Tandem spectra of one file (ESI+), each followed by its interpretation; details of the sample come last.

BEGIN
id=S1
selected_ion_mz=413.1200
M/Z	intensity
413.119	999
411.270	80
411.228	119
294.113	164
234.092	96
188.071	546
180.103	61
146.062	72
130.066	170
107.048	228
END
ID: Ion formula C20H22NaO8+; adduct and structure open. Another ion of the same compound would help confirm this. Observed at 4.4 min.

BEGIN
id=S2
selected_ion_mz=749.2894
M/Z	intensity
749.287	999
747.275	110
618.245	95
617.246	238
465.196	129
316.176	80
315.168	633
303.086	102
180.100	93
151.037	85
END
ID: Losses from the precursor: C5H8O4 to 617.246. Observed at 4.5 min.

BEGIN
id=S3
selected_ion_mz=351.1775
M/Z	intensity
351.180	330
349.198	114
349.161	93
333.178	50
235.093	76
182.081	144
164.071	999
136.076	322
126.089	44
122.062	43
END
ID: By mass alone: 136.076 C8H10NO+. Often a marker: 136.076 (tyrosine immonium); isomers are possible. Observed at 4.5 min.

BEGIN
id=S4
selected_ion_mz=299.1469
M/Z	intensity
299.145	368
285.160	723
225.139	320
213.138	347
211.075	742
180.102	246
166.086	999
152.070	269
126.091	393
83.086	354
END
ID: By mass alone: 166.086 C9H12NO2+, 126.091 C7H12NO+. Observed at 4.7 min.

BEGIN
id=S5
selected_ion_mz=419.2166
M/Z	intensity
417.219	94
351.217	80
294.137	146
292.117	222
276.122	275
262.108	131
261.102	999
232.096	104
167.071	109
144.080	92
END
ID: By mass alone: 167.071 C9H11O3+, 144.080 C10H10N+. Observed at 4.8 min.

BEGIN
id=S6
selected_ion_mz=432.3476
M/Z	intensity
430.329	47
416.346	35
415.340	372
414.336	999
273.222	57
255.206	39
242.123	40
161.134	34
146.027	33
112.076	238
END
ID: [M+H]+ of C27H45NO3; a weak lead is CC1CNC2C(C)C3C(CC4C5CCC6CC(O)CCC6(C)C5CCC43C)OC2(O)C1 or something close to it. Class: Steroids and steroid derivatives. Observed at 5.1 min.
Peak assignments: 112.076 C6H10NO+ | 273.222 C19H29O+ | 414.336 C27H44NO2+
Possible structures for C27H45NO3 [M+H]+ (probability): CC1CNC2C(C)C3C(CC4C5CCC6CC(O)CCC6(C)C5CCC43C)OC2(O)C1 0.35 | CC1CNC2(CC1O)OC1CC3C4CCC5CC(O)CCC5(C)C4CCC3(C)C1C2C 0.06 | Peimine, CC1CCC2N(C1)CC1C3CC4C(CC(O)C5CC(O)CCC54C)C3CCC1C2(C)O 0.03 | other 0.56

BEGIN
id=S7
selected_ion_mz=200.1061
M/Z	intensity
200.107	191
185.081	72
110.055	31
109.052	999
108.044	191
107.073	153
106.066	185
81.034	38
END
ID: [M+H]+ of C13H13NO; a weak lead is 3-(4-methylanilino)phenol, Cc1ccc(Nc2cccc(O)c2)cc1 or something close to it. Class: Benzene and substituted derivatives. Observed at 5.7 min.
Peak assignments: 106.066 C7H8N+ | 107.073 C7H9N+• | 108.044 C6H6NO+ | 109.052 C6H7NO+• | 200.107 C13H14NO+ precursor

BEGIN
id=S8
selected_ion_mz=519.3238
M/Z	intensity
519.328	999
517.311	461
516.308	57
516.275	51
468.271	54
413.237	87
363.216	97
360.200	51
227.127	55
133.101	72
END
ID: By mass alone: 133.101 C10H13+. Observed at 6.0 min.

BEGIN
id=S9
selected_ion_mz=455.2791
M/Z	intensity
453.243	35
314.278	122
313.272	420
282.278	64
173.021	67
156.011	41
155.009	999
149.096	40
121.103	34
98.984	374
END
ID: Tentative composition C28H39O5+. The call may need more than this one scan. Some main peaks are unassigned, so the spectrum may be mixed. Observed at 6.9 min.

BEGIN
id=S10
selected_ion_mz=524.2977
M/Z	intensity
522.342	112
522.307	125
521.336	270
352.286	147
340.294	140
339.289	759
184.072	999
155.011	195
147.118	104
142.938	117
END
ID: Ion C24H47NO9P+, likely [M+H]+ of C24H46NO9P; structure open. Class: Glycerophospholipids. Observed at 7.1 min.
Peak assignments: 155.011 C3H8O5P+ | 184.072 C5H15NO4P+ | 339.289 C21H39O3+

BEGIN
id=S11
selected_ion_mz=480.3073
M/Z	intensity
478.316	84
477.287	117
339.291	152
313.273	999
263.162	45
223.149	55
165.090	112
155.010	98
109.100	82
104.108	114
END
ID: Ion formula C23H47NO7P+; adduct and structure open. This scan alone may not settle the call. Observed at 7.2 min.
Peak assignments: 155.010 C3H8O5P+ | 165.090 C10H13O2+ | 223.149 C17H19+ | 313.273 C19H37O3+

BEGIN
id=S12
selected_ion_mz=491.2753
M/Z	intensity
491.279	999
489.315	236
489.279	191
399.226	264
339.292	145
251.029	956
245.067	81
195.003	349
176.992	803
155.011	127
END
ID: Not annotated. Observed at 7.4 min.

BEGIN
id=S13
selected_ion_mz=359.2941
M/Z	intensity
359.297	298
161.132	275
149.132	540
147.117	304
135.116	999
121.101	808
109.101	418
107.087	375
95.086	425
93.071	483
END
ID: [M+H-H2O]+ of C24H40O3; best candidate, uncertain: Lithocholic acid, CC(CCC(=O)O)C1CCC2C3CCC4CC(O)CCC4(C)C3CCC12C. Class: Steroids and steroid derivatives. Observed at 7.5 min.
Peak assignments: 95.086 C7H11+ | 109.101 C8H13+ | 121.101 C9H13+ | 135.116 C10H15+ | 147.117 C11H15+ | 149.132 C11H17+ | 161.132 C12H17+ | 359.297 C24H39O2+ precursor
Possible structures for C24H40O3 [M+H-H2O]+ (probability): Lithocholic acid, CC(CCC(=O)O)C1CCC2C3CCC4CC(O)CCC4(C)C3CCC12C 0.60 | CC(CCC(=O)O)C1CCC2C3CCC4CCCC(O)C4(C)C3CCC12C 0.04 | 7alpha-Hydroxy-5beta-cholan-24-oic Acid, CC(CCC(=O)O)C1CCC2C3C(O)CC4CCCCC4(C)C3CCC12C 0.03 | other 0.33

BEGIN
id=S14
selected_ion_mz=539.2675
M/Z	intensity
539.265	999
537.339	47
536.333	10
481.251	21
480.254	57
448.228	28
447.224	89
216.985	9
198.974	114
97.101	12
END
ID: By mass alone: 97.101 C7H13+. Observed at 7.6 min.

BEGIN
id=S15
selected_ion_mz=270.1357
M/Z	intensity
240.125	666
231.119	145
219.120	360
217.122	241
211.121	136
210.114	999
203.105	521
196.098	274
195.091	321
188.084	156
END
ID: Losses from the precursor: CH2O to 240.125, C2H4O2 to 210.114. Observed at 7.6 min.

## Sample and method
Species: Homo sapiens
Instrument: maXis
Study design: Human fecal samples analysed by untargeted LC-MS metabolomics.
Preparation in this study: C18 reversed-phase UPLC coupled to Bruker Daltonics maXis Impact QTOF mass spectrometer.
Material: feces
Method: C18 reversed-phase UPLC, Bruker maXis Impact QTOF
Project: ONR - Human- QTOF
Accession: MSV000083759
